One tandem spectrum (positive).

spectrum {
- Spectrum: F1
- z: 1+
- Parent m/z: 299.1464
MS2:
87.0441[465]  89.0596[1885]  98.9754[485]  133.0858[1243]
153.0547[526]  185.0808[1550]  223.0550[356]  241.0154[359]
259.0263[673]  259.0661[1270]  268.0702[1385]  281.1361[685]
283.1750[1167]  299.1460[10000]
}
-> Likely formula C13H24O6 ([M+Na]+, ion C13H24NaO6+). RT 1.0 min.

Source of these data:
Source given for the study: built environment
Acquired on: Q Exactive
Preparation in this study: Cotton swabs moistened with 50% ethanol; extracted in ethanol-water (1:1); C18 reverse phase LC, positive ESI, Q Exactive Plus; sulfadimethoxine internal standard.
Method: C18 positive ESI Q Exactive Plus
Extract: 50% ethanol
Surface location: MensRestroom_DoorHandle
Material: metal surface swab
Setting: office building
Study: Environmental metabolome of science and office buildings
